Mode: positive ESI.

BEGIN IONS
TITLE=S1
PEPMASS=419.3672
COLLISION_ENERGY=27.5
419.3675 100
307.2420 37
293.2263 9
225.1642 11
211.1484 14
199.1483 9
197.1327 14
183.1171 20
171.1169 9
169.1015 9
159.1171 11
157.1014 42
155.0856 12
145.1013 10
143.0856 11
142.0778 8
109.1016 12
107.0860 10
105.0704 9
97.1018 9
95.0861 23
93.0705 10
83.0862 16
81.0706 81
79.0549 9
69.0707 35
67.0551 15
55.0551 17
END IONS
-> Best ion formula, uncertain: C31H47+. Estimated probability 0.77.
Fragment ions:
- 419.3675: C31H47+ precursor
- 307.2420: C23H31+ (loss of C8H16)
- 293.2263: C22H29+ (loss of C9H18)
- 225.1642: C17H21+ (loss of C14H26)
- 211.1484: C16H19+
- 199.1483: C15H19+
- 197.1327: C15H17+
- 183.1171: C14H15+
- 171.1169: C13H15+
- 169.1015: C13H13+
- 159.1171: C12H15+
- 157.1014: C12H13+
- 155.0856: C12H11+
- 145.1013: C11H13+
- 143.0856: C11H11+
- 109.1016: C8H13+
- 107.0860: C8H11+
- 105.0704: C8H9+
- 97.1018: C7H13+
- 95.0861: C7H11+
- 93.0705: C7H9+
- 83.0862: C6H11+
- 81.0706: C6H9+
- 79.0549: C6H7+
- 69.0707: C5H9+
- 67.0551: C5H7+
- 55.0551: C4H7+

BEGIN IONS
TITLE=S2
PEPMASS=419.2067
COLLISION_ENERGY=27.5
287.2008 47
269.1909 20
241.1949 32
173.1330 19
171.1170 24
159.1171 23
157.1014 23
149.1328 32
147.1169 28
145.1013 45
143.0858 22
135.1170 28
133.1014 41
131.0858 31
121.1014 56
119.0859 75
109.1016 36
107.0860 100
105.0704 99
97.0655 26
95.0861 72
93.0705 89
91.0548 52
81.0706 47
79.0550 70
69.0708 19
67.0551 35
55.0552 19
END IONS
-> Ion C23H31O7+, likely [M+H]+ of C23H30O7; structure open. Estimated probability 0.82.
Fragment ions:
- 287.2008: C19H27O2+ (loss of C4H4O5)
- 269.1909: C19H25O+ (loss of C4H6O6)
- 241.1949: C18H25+ (loss of C5H6O7)
- 173.1330: C13H17+
- 171.1170: C13H15+
- 159.1171: C12H15+
- 157.1014: C12H13+
- 149.1328: C11H17+
- 147.1169: C11H15+
- 145.1013: C11H13+
- 143.0858: C11H11+
- 135.1170: C10H15+
- 133.1014: C10H13+
- 131.0858: C10H11+
- 121.1014: C9H13+
- 119.0859: C9H11+
- 109.1016: C8H13+
- 107.0860: C8H11+
- 105.0704: C8H9+
- 97.0655: C6H9O+
- 95.0861: C7H11+
- 93.0705: C7H9+
- 91.0548: C7H7+
- 81.0706: C6H9+
- 79.0550: C6H7+
- 69.0708: C5H9+
- 67.0551: C5H7+
- 55.0552: C4H7+

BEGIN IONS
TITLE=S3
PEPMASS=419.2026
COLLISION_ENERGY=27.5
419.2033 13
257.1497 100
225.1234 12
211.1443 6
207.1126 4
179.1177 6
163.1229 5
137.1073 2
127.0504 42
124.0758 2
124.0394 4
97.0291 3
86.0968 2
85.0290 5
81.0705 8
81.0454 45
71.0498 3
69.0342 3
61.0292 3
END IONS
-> Ion C18H31N2O9+, likely [M+H]+ of C18H30N2O9; structure open. Estimated probability 0.84.
Fragment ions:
- 419.2033: C18H31N2O9+ precursor
- 257.1497: C12H21N2O4+ (loss of C6H10O5)
- 225.1234: C11H17N2O3+ (loss of C7H14O6)
- 211.1443: C11H19N2O2+
- 207.1126: C11H15N2O2+
- 179.1177: C10H15N2O+
- 163.1229: C10H15N2+
- 127.0504: C5H7N2O2+
- 124.0394: C6H6NO2+
- 85.0290: C4H5O2+
- 81.0705: C6H9+
- 81.0454: C4H5N2+

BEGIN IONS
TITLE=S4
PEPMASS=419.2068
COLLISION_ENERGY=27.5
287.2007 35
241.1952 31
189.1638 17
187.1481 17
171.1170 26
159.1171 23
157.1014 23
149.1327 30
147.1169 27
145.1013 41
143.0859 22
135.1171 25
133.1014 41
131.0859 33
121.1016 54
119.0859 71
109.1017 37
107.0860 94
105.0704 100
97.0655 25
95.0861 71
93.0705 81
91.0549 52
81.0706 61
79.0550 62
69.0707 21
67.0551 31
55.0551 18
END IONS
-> Ion C23H31O7+, likely [M+H]+ of C23H30O7; structure open. Estimated probability 0.82.
Fragment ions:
- 287.2007: C19H27O2+ (loss of C4H4O5)
- 241.1952: C18H25+ (loss of C5H6O7)
- 189.1638: C14H21+
- 187.1481: C14H19+
- 171.1170: C13H15+
- 159.1171: C12H15+
- 157.1014: C12H13+
- 149.1327: C11H17+
- 147.1169: C11H15+
- 145.1013: C11H13+
- 143.0859: C11H11+
- 135.1171: C10H15+
- 133.1014: C10H13+
- 131.0859: C10H11+
- 121.1016: C9H13+
- 119.0859: C9H11+
- 109.1017: C8H13+
- 107.0860: C8H11+
- 105.0704: C8H9+
- 97.0655: C6H9O+
- 95.0861: C7H11+
- 93.0705: C7H9+
- 91.0549: C7H7+
- 81.0706: C6H9+
- 79.0550: C6H7+
- 69.0707: C5H9+
- 67.0551: C5H7+
- 55.0551: C4H7+

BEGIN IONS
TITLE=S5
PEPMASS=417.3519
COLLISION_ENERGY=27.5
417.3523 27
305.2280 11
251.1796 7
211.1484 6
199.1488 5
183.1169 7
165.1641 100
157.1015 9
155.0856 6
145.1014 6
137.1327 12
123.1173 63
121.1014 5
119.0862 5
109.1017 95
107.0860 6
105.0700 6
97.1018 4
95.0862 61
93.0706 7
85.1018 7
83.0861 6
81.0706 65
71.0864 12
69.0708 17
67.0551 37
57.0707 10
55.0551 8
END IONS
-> Best ion formula, uncertain: C31H45+. Estimated probability 0.63.
Fragment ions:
- 417.3523: C31H45+ precursor
- 305.2280: C23H29+ (loss of C8H16)
- 251.1796: C19H23+ (loss of C12H22)
- 211.1484: C16H19+
- 199.1488: C15H19+
- 183.1169: C14H15+
- 165.1641: C12H21+
- 157.1015: C12H13+
- 155.0856: C12H11+
- 145.1014: C11H13+
- 137.1327: C10H17+
- 123.1173: C9H15+
- 121.1014: C9H13+
- 119.0862: C9H11+
- 109.1017: C8H13+
- 107.0860: C8H11+
- 105.0700: C8H9+
- 95.0862: C7H11+
- 93.0706: C7H9+
- 85.1018: C6H13+
- 83.0861: C6H11+
- 81.0706: C6H9+
- 71.0864: C5H11+
- 69.0708: C5H9+
- 67.0551: C5H7+
- 57.0707: C4H9+
- 55.0551: C4H7+

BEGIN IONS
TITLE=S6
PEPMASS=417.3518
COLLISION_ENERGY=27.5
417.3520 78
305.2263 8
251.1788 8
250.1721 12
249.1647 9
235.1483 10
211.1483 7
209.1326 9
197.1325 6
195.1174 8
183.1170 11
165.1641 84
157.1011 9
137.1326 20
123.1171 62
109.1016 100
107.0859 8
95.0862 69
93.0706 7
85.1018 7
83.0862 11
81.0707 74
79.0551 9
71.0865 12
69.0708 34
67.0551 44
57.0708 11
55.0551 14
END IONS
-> Best ion formula, uncertain: C31H45+. Estimated probability 0.63.
Fragment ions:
- 417.3520: C31H45+ precursor
- 305.2263: C23H29+ (loss of C8H16)
- 250.1721: C19H22+•
- 249.1647: C19H21+ (loss of C12H24)
- 235.1483: C18H19+ (loss of C13H26)
- 211.1483: C16H19+
- 209.1326: C16H17+
- 197.1325: C15H17+
- 195.1174: C15H15+
- 183.1170: C14H15+
- 165.1641: C12H21+
- 157.1011: C12H13+
- 137.1326: C10H17+
- 123.1171: C9H15+
- 109.1016: C8H13+
- 107.0859: C8H11+
- 95.0862: C7H11+
- 93.0706: C7H9+
- 85.1018: C6H13+
- 83.0862: C6H11+
- 81.0707: C6H9+
- 79.0551: C6H7+
- 71.0865: C5H11+
- 69.0708: C5H9+
- 67.0551: C5H7+
- 57.0708: C4H9+
- 55.0551: C4H7+

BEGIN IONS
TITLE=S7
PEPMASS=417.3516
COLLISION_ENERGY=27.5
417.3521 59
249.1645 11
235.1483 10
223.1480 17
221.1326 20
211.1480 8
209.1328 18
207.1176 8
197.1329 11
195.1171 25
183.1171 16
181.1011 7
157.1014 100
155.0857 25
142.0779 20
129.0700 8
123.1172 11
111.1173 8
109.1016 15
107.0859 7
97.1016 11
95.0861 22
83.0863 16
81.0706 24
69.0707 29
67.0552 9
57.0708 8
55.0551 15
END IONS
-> Best ion formula, uncertain: C31H45+. Estimated probability 0.57.
Fragment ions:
- 417.3521: C31H45+ precursor
- 249.1645: C19H21+ (loss of C12H24)
- 235.1483: C18H19+ (loss of C13H26)
- 223.1480: C17H19+ (loss of C14H26)
- 221.1326: C17H17+ (loss of C14H28)
- 211.1480: C16H19+
- 209.1328: C16H17+
- 207.1176: C16H15+
- 197.1329: C15H17+
- 195.1171: C15H15+
- 183.1171: C14H15+
- 181.1011: C14H13+
- 157.1014: C12H13+
- 155.0857: C12H11+
- 142.0779: C11H10+•
- 129.0700: C10H9+
- 123.1172: C9H15+
- 111.1173: C8H15+
- 109.1016: C8H13+
- 107.0859: C8H11+
- 97.1016: C7H13+
- 95.0861: C7H11+
- 83.0863: C6H11+
- 81.0706: C6H9+
- 69.0707: C5H9+
- 67.0552: C5H7+
- 57.0708: C4H9+
- 55.0551: C4H7+

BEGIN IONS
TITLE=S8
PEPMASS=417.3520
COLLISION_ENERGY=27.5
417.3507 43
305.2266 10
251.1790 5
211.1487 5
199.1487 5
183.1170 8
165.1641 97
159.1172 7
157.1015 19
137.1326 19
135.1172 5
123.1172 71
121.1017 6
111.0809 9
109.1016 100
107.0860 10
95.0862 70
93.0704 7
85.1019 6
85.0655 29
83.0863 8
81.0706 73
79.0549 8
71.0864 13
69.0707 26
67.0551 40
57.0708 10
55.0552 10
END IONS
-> Best ion formula, uncertain: C31H45+. Estimated probability 0.63.
Fragment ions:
- 417.3507: C31H45+ precursor
- 305.2266: C23H29+ (loss of C8H16)
- 251.1790: C19H23+ (loss of C12H22)
- 211.1487: C16H19+
- 199.1487: C15H19+
- 183.1170: C14H15+
- 165.1641: C12H21+
- 159.1172: C12H15+
- 157.1015: C12H13+
- 137.1326: C10H17+
- 135.1172: C10H15+
- 123.1172: C9H15+
- 121.1017: C9H13+
- 109.1016: C8H13+
- 107.0860: C8H11+
- 95.0862: C7H11+
- 93.0704: C7H9+
- 85.1019: C6H13+
- 83.0863: C6H11+
- 81.0706: C6H9+
- 79.0549: C6H7+
- 71.0864: C5H11+
- 69.0707: C5H9+
- 67.0551: C5H7+
- 57.0708: C4H9+
- 55.0552: C4H7+

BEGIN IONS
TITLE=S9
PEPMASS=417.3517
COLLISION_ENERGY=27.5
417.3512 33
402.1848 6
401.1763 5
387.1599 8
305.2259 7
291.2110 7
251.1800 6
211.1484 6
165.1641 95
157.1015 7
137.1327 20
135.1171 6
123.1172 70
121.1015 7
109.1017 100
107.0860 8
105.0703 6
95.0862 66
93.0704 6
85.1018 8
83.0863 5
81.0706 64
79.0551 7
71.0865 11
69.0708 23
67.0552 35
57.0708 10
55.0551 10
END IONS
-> Best ion formula, uncertain: C31H45+. Estimated probability 0.63.
Fragment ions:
- 417.3512: C31H45+ precursor
- 305.2259: C23H29+ (loss of C8H16)
- 291.2110: C22H27+ (loss of C9H18)
- 251.1800: C19H23+ (loss of C12H22)
- 211.1484: C16H19+
- 165.1641: C12H21+
- 157.1015: C12H13+
- 137.1327: C10H17+
- 135.1171: C10H15+
- 123.1172: C9H15+
- 121.1015: C9H13+
- 109.1017: C8H13+
- 107.0860: C8H11+
- 105.0703: C8H9+
- 95.0862: C7H11+
- 93.0704: C7H9+
- 85.1018: C6H13+
- 83.0863: C6H11+
- 81.0706: C6H9+
- 79.0551: C6H7+
- 71.0865: C5H11+
- 69.0708: C5H9+
- 67.0552: C5H7+
- 57.0708: C4H9+
- 55.0551: C4H7+

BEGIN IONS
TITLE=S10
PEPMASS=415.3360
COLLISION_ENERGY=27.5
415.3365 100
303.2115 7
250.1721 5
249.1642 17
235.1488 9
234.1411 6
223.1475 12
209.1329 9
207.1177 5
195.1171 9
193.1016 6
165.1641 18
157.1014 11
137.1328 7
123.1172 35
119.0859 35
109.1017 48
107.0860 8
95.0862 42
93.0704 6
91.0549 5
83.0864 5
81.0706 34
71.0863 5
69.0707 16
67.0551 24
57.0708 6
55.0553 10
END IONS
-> Ranked ion formulas (unconfirmed): C31H43+ (78% of fragment height). If C31H43+: main product ions: 303.2115 C23H27+, 249.1642 C19H21+, 235.1488 C18H19+, 209.1329 C16H17+, 207.1177 C16H15+, 195.1171 C15H15+, 193.1016 C15H13+, 165.1641 C12H21+, 157.1014 C12H13+, 137.1328 C10H17+, 123.1172 C9H15+, 119.0859 C9H11+, 109.1017 C8H13+, 107.0860 C8H11+, 95.0862 C7H11+, 93.0704 C7H9+, 91.0549 C7H7+, 83.0864 C6H11+, 81.0706 C6H9+, 71.0863 C5H11+, 69.0707 C5H9+, 67.0551 C5H7+, 57.0708 C4H9+, 55.0553 C4H7+.

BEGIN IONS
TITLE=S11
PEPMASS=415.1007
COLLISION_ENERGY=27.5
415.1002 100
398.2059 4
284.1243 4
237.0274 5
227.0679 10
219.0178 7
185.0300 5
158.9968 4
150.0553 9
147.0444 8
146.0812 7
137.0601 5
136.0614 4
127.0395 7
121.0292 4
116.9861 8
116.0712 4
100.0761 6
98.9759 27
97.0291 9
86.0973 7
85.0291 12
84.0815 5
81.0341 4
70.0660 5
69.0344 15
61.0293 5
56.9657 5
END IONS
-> By mass alone: 146.0812 C6H12NO3+, 127.0395 C6H7O3+, 116.0712 C5H10NO2+, 100.0761 C5H10NO+, 97.0291 C5H5O2+, 85.0291 C4H5O2+, 84.0815 C5H10N+, 81.0341 C5H5O+. Commonly read as 84.0815 (lysine or pipecolate immonium), though other structures fit.

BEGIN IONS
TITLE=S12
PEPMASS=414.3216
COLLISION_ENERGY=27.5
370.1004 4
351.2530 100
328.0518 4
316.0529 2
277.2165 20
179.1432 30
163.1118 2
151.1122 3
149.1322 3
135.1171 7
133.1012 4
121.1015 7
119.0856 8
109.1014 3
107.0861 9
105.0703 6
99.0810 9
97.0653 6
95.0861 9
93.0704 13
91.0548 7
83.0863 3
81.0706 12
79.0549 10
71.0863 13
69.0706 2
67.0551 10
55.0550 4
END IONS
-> Ion C23H44NO5+, likely [M+NH4]+ of C23H40O5; structure open. Estimated probability 0.85.
Fragment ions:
- 351.2530: C21H35O4+ (loss of C2H9NO)
- 179.1432: C12H19O+
- 135.1171: C10H15+
- 133.1012: C10H13+
- 121.1015: C9H13+
- 119.0856: C9H11+
- 107.0861: C8H11+
- 105.0703: C8H9+
- 99.0810: C6H11O+
- 97.0653: C6H9O+
- 95.0861: C7H11+
- 93.0704: C7H9+
- 91.0548: C7H7+
- 81.0706: C6H9+
- 79.0549: C6H7+
- 71.0863: C5H11+
- 67.0551: C5H7+

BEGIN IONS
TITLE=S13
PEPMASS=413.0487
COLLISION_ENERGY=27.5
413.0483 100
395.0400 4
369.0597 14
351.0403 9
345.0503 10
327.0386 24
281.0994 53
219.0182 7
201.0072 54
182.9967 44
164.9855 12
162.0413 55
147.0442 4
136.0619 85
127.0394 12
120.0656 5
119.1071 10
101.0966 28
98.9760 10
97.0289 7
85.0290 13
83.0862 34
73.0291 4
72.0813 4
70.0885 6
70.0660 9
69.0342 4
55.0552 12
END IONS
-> Losses from the precursor: CO2 to 369.0597. By mass alone: 162.0413 C6H4N5O+, 136.0619 C5H6N5+, 127.0394 C6H7O3+, 120.0656 C4H10NO3+, 119.1071 C6H15O2+, 101.0966 C6H13O+, 97.0289 C5H5O2+, 85.0290 C4H5O2+, 83.0862 C6H11+. Commonly read as 136.0619 (protonated adenine), though other structures fit.

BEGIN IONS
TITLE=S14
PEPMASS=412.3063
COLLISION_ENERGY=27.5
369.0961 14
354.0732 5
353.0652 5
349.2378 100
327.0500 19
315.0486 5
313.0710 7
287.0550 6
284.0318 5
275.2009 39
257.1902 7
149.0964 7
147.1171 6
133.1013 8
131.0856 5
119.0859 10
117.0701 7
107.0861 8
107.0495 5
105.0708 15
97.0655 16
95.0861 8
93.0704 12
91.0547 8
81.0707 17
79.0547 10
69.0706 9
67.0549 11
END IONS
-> Ion C23H42NO5+, likely [M+NH4]+ of C23H38O5; structure open. Estimated probability 0.87.
Fragment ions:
- 349.2378: C21H33O4+ (loss of C2H9NO)
- 149.0964: C10H13O+
- 147.1171: C11H15+
- 133.1013: C10H13+
- 131.0856: C10H11+
- 119.0859: C9H11+
- 117.0701: C9H9+
- 107.0861: C8H11+
- 107.0495: C7H7O+
- 105.0708: C8H9+
- 97.0655: C6H9O+
- 95.0861: C7H11+
- 93.0704: C7H9+
- 91.0547: C7H7+
- 81.0707: C6H9+
- 79.0547: C6H7+
- 69.0706: C5H9+
- 67.0549: C5H7+

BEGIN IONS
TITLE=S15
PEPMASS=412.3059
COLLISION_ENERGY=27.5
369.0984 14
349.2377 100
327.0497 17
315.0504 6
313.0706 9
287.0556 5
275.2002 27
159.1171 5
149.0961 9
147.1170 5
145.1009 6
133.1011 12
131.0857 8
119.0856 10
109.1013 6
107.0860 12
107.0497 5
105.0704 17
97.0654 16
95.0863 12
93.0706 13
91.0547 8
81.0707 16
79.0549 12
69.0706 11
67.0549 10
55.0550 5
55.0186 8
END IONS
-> Ion C23H42NO5+, likely [M+NH4]+ of C23H38O5; structure open. Estimated probability 0.88.
Fragment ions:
- 349.2377: C21H33O4+ (loss of C2H9NO)
- 159.1171: C12H15+
- 149.0961: C10H13O+
- 147.1170: C11H15+
- 145.1009: C11H13+
- 133.1011: C10H13+
- 131.0857: C10H11+
- 119.0856: C9H11+
- 109.1013: C8H13+
- 107.0860: C8H11+
- 107.0497: C7H7O+
- 105.0704: C8H9+
- 97.0654: C6H9O+
- 95.0863: C7H11+
- 93.0706: C7H9+
- 91.0547: C7H7+
- 81.0707: C6H9+
- 79.0549: C6H7+
- 69.0706: C5H9+
- 67.0549: C5H7+
- 55.0550: C4H7+
- 55.0186: C3H3O+

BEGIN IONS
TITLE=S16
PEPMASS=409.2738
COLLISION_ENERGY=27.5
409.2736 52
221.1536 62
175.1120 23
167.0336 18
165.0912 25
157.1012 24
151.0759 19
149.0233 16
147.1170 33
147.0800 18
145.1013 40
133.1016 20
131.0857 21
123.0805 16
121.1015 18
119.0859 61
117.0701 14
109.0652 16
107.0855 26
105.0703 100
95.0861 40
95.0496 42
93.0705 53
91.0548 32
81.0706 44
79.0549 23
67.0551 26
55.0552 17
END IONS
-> Ion C27H37O3+, likely [M+H]+ of C27H36O3; structure open. Estimated probability 0.79.
Ranked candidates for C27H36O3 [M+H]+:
- Apo-10'-violaxanthal, CC(C=CC=O)=CC=CC=C(C)C=CC=C(C)C=CC12OC1(C)CC(O)CC2(C)C (0.23)
- CC(C=CC=O)=CC=CC=C(C)C=CC=C(C)C1C=C2C(C)(C)CC(O)CC2(C)O1 (in silico) (0.05)
- CC(=O)CCCC(C)(C)C(=O)C=CC(C)=CC=CC(C)=CC=CC=C(C)C=CC=O (0.03)
- other (0.69)
Fragment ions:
- 409.2736: C27H37O3+ precursor
- 221.1536: C14H21O2+ (loss of C13H16O)
- 175.1120: C12H15O+
- 165.0912: C10H13O2+
- 157.1012: C12H13+
- 151.0759: C9H11O2+
- 149.0233: C8H5O3+
- 147.1170: C11H15+
- 147.0800: C10H11O+
- 145.1013: C11H13+
- 133.1016: C10H13+
- 131.0857: C10H11+
- 123.0805: C8H11O+
- 121.1015: C9H13+
- 119.0859: C9H11+
- 117.0701: C9H9+
- 109.0652: C7H9O+
- 107.0855: C8H11+
- 105.0703: C8H9+
- 95.0861: C7H11+
- 95.0496: C6H7O+
- 93.0705: C7H9+
- 91.0548: C7H7+
- 81.0706: C6H9+
- 79.0549: C6H7+
- 67.0551: C5H7+
- 55.0552: C4H7+

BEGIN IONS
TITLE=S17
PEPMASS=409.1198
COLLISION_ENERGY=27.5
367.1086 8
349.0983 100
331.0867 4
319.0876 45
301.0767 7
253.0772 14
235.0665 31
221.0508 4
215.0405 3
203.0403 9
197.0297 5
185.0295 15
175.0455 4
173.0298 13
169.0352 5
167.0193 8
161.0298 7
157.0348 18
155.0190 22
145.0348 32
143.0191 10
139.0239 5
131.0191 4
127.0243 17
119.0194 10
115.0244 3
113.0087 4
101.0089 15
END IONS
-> Ranked ion formulas (unconfirmed): C20H22N2NaO4S+ (96% of fragment height). Losses from the precursor: C2H4O2 to 349.0983.

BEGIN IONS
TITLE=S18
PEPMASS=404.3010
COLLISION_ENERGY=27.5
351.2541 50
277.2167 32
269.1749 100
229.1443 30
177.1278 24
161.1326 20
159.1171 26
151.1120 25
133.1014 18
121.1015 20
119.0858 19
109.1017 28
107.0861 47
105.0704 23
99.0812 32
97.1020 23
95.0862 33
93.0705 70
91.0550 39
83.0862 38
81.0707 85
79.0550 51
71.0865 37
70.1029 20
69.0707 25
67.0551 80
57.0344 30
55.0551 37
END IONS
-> Ion C21H42NO6+, likely [M+NH4]+ of C21H38O6; structure open. Estimated probability 0.97.
Fragment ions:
- 351.2541: C21H35O4+ (loss of 2 H2O + NH3)
- 277.2167: C18H29O2+ (loss of C3H13NO4)
- 229.1443: C12H21O4+ (loss of C9H21NO2)
- 177.1278: C12H17O+
- 161.1326: C12H17+
- 159.1171: C12H15+
- 151.1120: C10H15O+
- 133.1014: C10H13+
- 121.1015: C9H13+
- 119.0858: C9H11+
- 109.1017: C8H13+
- 107.0861: C8H11+
- 105.0704: C8H9+
- 99.0812: C6H11O+
- 97.1020: C7H13+
- 95.0862: C7H11+
- 93.0705: C7H9+
- 91.0550: C7H7+
- 83.0862: C6H11+
- 81.0707: C6H9+
- 79.0550: C6H7+
- 71.0865: C5H11+
- 69.0707: C5H9+
- 67.0551: C5H7+
- 57.0344: C3H5O+
- 55.0551: C4H7+

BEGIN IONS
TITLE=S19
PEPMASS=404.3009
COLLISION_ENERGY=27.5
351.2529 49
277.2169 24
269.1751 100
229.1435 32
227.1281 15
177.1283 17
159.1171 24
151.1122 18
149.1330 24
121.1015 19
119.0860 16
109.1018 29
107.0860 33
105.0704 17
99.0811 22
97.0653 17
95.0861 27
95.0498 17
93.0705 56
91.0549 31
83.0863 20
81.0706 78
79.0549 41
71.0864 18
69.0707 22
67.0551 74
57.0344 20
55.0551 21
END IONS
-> Ion C21H42NO6+, likely [M+NH4]+ of C21H38O6; structure open. Estimated probability 0.97.
Fragment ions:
- 351.2529: C21H35O4+ (loss of 2 H2O + NH3)
- 277.2169: C18H29O2+ (loss of C3H13NO4)
- 229.1435: C12H21O4+ (loss of C9H21NO2)
- 177.1283: C12H17O+
- 159.1171: C12H15+
- 151.1122: C10H15O+
- 149.1330: C11H17+
- 121.1015: C9H13+
- 119.0860: C9H11+
- 109.1018: C8H13+
- 107.0860: C8H11+
- 105.0704: C8H9+
- 99.0811: C6H11O+
- 97.0653: C6H9O+
- 95.0861: C7H11+
- 95.0498: C6H7O+
- 93.0705: C7H9+
- 91.0549: C7H7+
- 83.0863: C6H11+
- 81.0706: C6H9+
- 79.0549: C6H7+
- 71.0864: C5H11+
- 69.0707: C5H9+
- 67.0551: C5H7+
- 57.0344: C3H5O+
- 55.0551: C4H7+
